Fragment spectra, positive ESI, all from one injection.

{"id": "F1", "parent_mz": 461.3643, "x": [95.0874, 97.1014, 107.0849, 119.0862, 121.1051, 157.1021, 161.1340, 169.1022, 173.1309, 177.1604, 183.1196, 185.1315, 187.1459, 191.1776, 199.1481, 211.1494, 213.1655, 229.1282, 233.0802, 239.1819, 240.1862, 243.1373, 379.3371, 407.3303, 425.3364, 426.3523, 458.3520, 459.2816], "int": [377, 342, 348, 675, 293, 281, 464, 281, 281, 336, 397, 719, 435, 278, 528, 443, 281, 484, 322, 345, 388, 386, 1000, 319, 670, 478, 858, 730], "annotation": ["C7H11+", "C7H13+", "C8H11+", "C9H11+", "", "C12H13+", "C12H17+", "C13H13+", "C13H17+", "", "", "C14H17+", "", "C14H23+", "C15H19+", "C16H19+", "C16H21+", "", "", "C18H23+", "", "C16H19O2+", "C28H43+ (loss of CH6O4)", "C29H43O+ (loss of 3 H2O)", "", "", "", ""]}
Ion formula probably C29H49O4+. tR 7.9 min.

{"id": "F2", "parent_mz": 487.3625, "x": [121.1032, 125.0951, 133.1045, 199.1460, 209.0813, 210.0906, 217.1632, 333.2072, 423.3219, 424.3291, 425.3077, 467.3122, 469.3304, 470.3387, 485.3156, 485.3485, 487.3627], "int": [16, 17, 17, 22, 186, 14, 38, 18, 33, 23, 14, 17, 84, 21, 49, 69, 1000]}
Precursor loses NH3 to 470.3387. Small ions: 121.1032 C9H13+. Candidate ion formulas, none certain: C28H47N4O3+ (77% of fragment height). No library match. tR 7.6 min.

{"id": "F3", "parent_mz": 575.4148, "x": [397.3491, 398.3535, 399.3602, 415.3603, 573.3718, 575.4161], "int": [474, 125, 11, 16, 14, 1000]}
Likely formula C29H60O9 ([M+Na]+, ion C29H60NaO9+). This ion alone may not settle the call. tR 7.6 min.

{"id": "F4", "parent_mz": 465.3827, "x": [71.0873, 85.1025, 89.0610, 90.0640, 97.1035, 99.1161, 111.1164, 127.1503, 133.0874, 134.0906, 154.1254, 172.1365, 177.1142, 178.1190, 195.1248, 204.9954, 221.1399, 239.1528, 240.1579, 252.1664, 274.1818, 278.2542, 283.1780, 296.2590, 321.2344, 450.3593, 451.3634, 463.3078], "int": [184, 358, 1000, 58, 54, 44, 91, 38, 806, 96, 44, 32, 348, 26, 71, 38, 38, 32, 35, 26, 43, 26, 129, 71, 26, 133, 57, 40], "annotation": ["C5H11+", "C6H13+", "", "", "", "C7H15+", "C8H15+", "", "", "", "", "", "", "", "C8H19O5+", "", "", "", "", "", "", "", "C12H27O7+", "", "", "", "", ""]}
Tentatively CCCCCCCCCCCCCOCCOCCOCCOCCOCCOCCO or a related isomer (C25H52O7, [M+H]+). tR 7.3 min.
Candidates for C25H52O7 [M+H]+, with the chance of each: CCCCCCCCCCCCCOCCOCCOCCOCCOCCOCCO (42%); CC(C)CCCCCCCCCCOCCOCCOCCOCCOCCOCCO (5%); none of these (53%)

{"id": "F5", "parent_mz": 487.3003, "x": [263.0494, 264.0522, 319.1111, 320.1146, 375.1747, 376.1771, 377.1793, 393.1823, 431.2358, 432.2373, 485.1142, 485.3455], "int": [471, 53, 620, 139, 1000, 190, 27, 22, 92, 38, 40, 114], "annotation": ["", "", "C17H20O4P+", "", "C21H28O4P+", "", "", "", "C25H36O4P+ (loss of C4H8)", "", "", ""]}
[M+H]+ of C29H43O4P; best candidate, uncertain: CC(C)(C)c1cc2c(c(C(C)(C)C)c1)OP(=O)(O)Oc1c(cc(C(C)(C)C)cc1C(C)(C)C)C2. Class: Organic phosphoric acids and derivatives. tR 7.8 min.
Candidates for C29H43O4P [M+H]+, with the chance of each: CC(C)(C)c1cc2c(c(C(C)(C)C)c1)OP(=O)(O)Oc1c(cc(C(C)(C)C)cc1C(C)(C)C)C2 (58%); none of these (42%)

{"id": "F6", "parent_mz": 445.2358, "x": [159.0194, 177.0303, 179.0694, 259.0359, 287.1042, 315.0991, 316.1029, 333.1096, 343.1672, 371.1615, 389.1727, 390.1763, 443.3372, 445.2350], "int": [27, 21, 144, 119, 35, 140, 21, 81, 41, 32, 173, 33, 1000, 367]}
Ion formula probably C20H39NaO7P+. This scan alone may not settle the call. tR 7.4 min.

{"id": "F7", "parent_mz": 423.2540, "x": [134.9852, 152.9960, 162.9804, 180.9911, 181.9947, 199.0019, 237.0540], "int": [216, 260, 369, 1000, 40, 58, 41], "annotation": ["C3H4O4P+", "C3H6O5P+", "C4H4O5P+", "C4H6O6P+", "", "", "C8H14O6P+"]}
[M+H]+ of C20H39O7P; best candidate, uncertain: dibutyl 2-dibutoxyphosphorylbutanedioate, CCCCOC(=O)CC(C(=O)OCCCC)P(=O)(OCCCC)OCCCC. tR 7.4 min.
Candidates for C20H39O7P [M+H]+, with the chance of each: dibutyl 2-dibutoxyphosphorylbutanedioate, CCCCOC(=O)CC(C(=O)OCCCC)P(=O)(OCCCC)OCCCC (64%); none of these (36%)

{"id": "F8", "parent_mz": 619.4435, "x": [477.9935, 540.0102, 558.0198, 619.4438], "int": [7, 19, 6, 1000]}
Ion formula probably C31H64NaO10+. This ion alone may not settle the call. tR 7.2 min.

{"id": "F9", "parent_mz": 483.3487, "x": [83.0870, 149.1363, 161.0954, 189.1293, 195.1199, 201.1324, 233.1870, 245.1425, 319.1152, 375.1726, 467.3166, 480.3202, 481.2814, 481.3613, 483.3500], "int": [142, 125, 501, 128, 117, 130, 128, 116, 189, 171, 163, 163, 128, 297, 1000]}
Ion formula probably C29H48NaO4+. This ion alone may not settle the call. tR 8.0 min.

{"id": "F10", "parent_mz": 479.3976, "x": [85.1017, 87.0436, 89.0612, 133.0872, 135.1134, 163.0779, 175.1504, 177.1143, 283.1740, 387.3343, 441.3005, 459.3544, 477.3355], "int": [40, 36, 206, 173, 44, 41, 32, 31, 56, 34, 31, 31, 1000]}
Ion formula probably C26H55O7+. Some main peaks are unassigned, so the spectrum may be mixed. tR 7.6 min.

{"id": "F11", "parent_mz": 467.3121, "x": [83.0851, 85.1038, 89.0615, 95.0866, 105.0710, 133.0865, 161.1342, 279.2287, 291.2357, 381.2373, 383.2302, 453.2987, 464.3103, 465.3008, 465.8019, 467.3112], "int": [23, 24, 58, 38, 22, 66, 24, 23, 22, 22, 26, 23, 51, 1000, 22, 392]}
Small ions: 89.0615 C4H9O2+. Candidate ion formulas, none certain: C25H43N2O6+ (85% of fragment height). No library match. tR 7.7 min.

{"id": "F12", "parent_mz": 497.2748, "x": [89.0605, 133.0879, 219.0601, 267.1626, 273.1828, 283.1790, 285.1773, 293.1383, 295.1511, 303.1866, 304.1910, 367.1361, 367.2128, 368.1472, 368.2165, 385.1488, 395.2057, 396.2089, 423.2024, 424.2065, 441.2127, 442.2118, 453.2981, 453.3372, 494.3220, 494.3504, 495.3483, 497.2739], "int": [6, 13, 9, 27, 15, 6, 21, 12, 9, 34, 7, 31, 16, 9, 7, 10, 49, 5, 17, 8, 149, 25, 8, 11, 6, 9, 20, 1000], "annotation": ["", "", "", "", "", "", "", "", "", "", "", "", "", "", "", "", "", "", "C24H33NaO3P+ (loss of C4H10O)", "", "C24H35NaO4P+ (loss of C4H8)", "", "", "", "", "", "", ""]}
Likely formula C28H43O4P ([M+Na]+, ion C28H43NaO4P+). This ion alone may not settle the call. tR 7.7 min.

{"id": "F13", "parent_mz": 509.4085, "x": [69.0709, 71.0866, 73.0654, 85.1016, 87.0457, 89.0607, 97.1010, 99.1188, 111.1171, 113.1348, 127.1515, 133.0872, 134.0910, 177.1129, 178.1199, 183.2135, 221.1405, 227.2358, 239.1503, 274.1824, 283.1740, 296.1919, 318.2094, 327.2032, 397.1806, 443.3364, 471.2102, 507.3321], "int": [37, 81, 25, 172, 29, 884, 53, 44, 25, 37, 23, 1000, 76, 260, 26, 24, 34, 24, 29, 56, 27, 37, 35, 89, 29, 23, 28, 121], "annotation": ["", "C5H11+", "", "C6H13+", "", "", "C7H13+", "C7H15+", "", "", "", "", "", "", "", "", "", "", "", "", "", "", "", "C14H31O8+", "", "", "", ""]}
Likely formula C27H56O8 ([M+H]+, ion C27H57O8+). This scan alone may not settle the call. tR 7.2 min.
Candidates for C27H56O8 [M+H]+, with the chance of each: CCCCCCCCCCCCCOCCOCCOCCOCCOCCOCCOCCO (14%); CCCCCCCCCCCC(C)OCCOCCOCCOCCOCCOCCOCCO (in silico) (6%); CC(C)CCCCCCCCCCOCCOCCOCCOCCOCCOCCOCCO (3%); none of these (77%)

{"id": "F14", "parent_mz": 453.3390, "x": [119.0868, 121.1024, 135.1199, 139.0768, 149.0964, 159.1167, 163.1129, 163.1470, 164.1161, 175.1118, 187.1486, 189.1642, 205.1595, 206.1632, 207.1796, 215.1455, 229.1595, 230.1632, 231.1788, 233.1548, 234.1575, 243.1752, 247.1712, 257.1898, 435.3271, 436.3285, 451.2689, 453.3380], "int": [97, 65, 71, 80, 82, 65, 209, 73, 69, 198, 71, 108, 1000, 184, 106, 271, 728, 112, 102, 579, 136, 74, 205, 79, 414, 148, 722, 920], "annotation": ["C9H11+", "C9H13+", "", "C8H11O2+", "C10H13O+", "C12H15+", "C11H15O+", "C12H19+", "", "C12H15O+", "C14H19+", "C14H21+", "C14H21O+", "", "", "C15H19O+", "C16H21O+", "", "", "C15H21O2+", "", "C17H23O+", "C16H23O2+", "C18H25O+", "C30H43O2+ (loss of H2O)", "", "", "C30H45O3+ (precursor)"]}
The ion is C30H45O3+. This scan alone may not settle the call. tR 7.8 min.

{"id": "F15", "parent_mz": 395.3697, "x": [81.0703, 91.0544, 93.0703, 95.0862, 105.0703, 107.0864, 109.1021, 117.0705, 119.0858, 123.1183, 131.0859, 133.1022, 135.1179, 143.0874, 145.1019, 146.1055, 147.1180, 149.1334, 157.1021, 159.1186, 160.1214, 161.1340, 173.1339, 185.1337, 187.1505, 199.1499, 213.1646, 395.3699], "int": [299, 141, 134, 379, 287, 266, 173, 194, 139, 157, 322, 566, 160, 148, 998, 132, 657, 120, 251, 1000, 163, 233, 437, 228, 104, 209, 186, 711], "annotation": ["C6H9+", "C7H7+", "C7H9+", "C7H11+", "C8H9+", "C8H11+", "C8H13+", "C9H9+", "C9H11+", "C9H15+", "C10H11+", "C10H13+", "C10H15+", "C11H11+", "C11H13+", "", "C11H15+", "C11H17+", "C12H13+", "C12H15+", "", "C12H17+", "C13H17+", "C14H17+", "C14H19+", "C15H19+", "C16H21+", "C29H47+ (precursor)"]}
Ion formula probably C29H47+. Class: Steroids and steroid derivatives. tR 7.7 min.
Candidates, with the chance of each: Ikshusterol, CCC(CCC(C)C1CCC2C3C(O)C=C4CC(O)CCC4(C)C3CCC12C)C(C)C as [M+H-2H2O]+ (19%); Stigmast-4-ene-3,6-diol, CCC(CCC(C)C1CCC2C3CC(O)C4=CC(O)CCC4(C)C3CCC12C)C(C)C as [M+H-2H2O]+ (4%); CCC(CCC(C)C1CCC2C3C=CC4=CC=CCC4(C)C3CCC12C)C(C)C as [M+H]+ (4%); none of these (73%)

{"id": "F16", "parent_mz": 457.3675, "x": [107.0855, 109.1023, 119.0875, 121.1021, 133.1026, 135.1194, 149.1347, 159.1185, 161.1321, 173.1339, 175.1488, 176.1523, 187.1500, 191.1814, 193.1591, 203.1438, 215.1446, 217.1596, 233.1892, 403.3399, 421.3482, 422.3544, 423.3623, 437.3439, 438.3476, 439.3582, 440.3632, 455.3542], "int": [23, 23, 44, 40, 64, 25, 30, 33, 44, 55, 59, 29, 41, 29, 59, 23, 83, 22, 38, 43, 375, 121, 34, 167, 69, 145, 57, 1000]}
Ion formula probably C30H49O3+. This scan alone may not settle the call. tR 8.0 min.

{"id": "F17", "parent_mz": 455.3547, "x": [95.0865, 107.0852, 119.0848, 121.1015, 123.1170, 133.1009, 135.1172, 137.1327, 145.1060, 147.1189, 149.1326, 159.1176, 171.1198, 199.1502, 245.2265, 246.2318, 255.2104, 269.2299, 271.2085, 313.2068, 325.2895, 326.2949, 331.2181, 409.3493, 421.3473, 439.3613, 440.3628, 455.3518], "int": [303, 192, 137, 343, 204, 141, 146, 168, 126, 178, 138, 154, 143, 126, 1000, 177, 107, 316, 117, 238, 322, 108, 153, 233, 447, 323, 110, 194], "annotation": ["C7H11+", "C8H11+", "C9H11+", "C9H13+", "C9H15+", "C10H13+", "C10H15+", "C10H17+", "", "C11H15+", "C11H17+", "C12H15+", "", "C15H19+", "C18H29+", "", "C19H27+", "C20H29+", "C19H27O+", "", "C24H37+", "", "", "C29H45O+ (loss of CH2O2)", "", "", "", "C30H47O3+ (precursor)"]}
Ion formula probably C30H47O3+. This scan alone may not settle the call. tR 7.9 min.

{"id": "F18", "parent_mz": 325.2012, "x": [95.0877, 98.9781, 135.1219, 167.0657, 269.1356, 270.1444, 277.1022, 325.2001], "int": [11, 17, 13, 10, 104, 10, 15, 1000], "annotation": ["", "", "", "", "C12H22NaO5+ (loss of C4H8)", "", "", "C16H30NaO5+ (precursor)"]}
Likely formula C16H30O5 ([M+Na]+, ion C16H30NaO5+). This ion alone may not settle the call. tR 7.4 min.

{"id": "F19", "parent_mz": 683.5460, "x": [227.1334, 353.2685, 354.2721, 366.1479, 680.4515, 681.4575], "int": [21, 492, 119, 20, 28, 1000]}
The ion is C38H76NaO8+. This scan alone may not settle the call. tR 7.9 min.

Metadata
Sample origin: Homo sapiens
Mass spectrometer: maXis
Study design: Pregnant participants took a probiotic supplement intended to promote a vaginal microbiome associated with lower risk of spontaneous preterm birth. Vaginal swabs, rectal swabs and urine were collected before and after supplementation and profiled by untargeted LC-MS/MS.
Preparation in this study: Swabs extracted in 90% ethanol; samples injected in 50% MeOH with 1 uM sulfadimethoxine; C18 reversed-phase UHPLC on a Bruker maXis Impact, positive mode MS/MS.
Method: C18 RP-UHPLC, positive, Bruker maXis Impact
Material: rectal swab
Clinical group: pregnant
Treatment: before probiotic supplement
Data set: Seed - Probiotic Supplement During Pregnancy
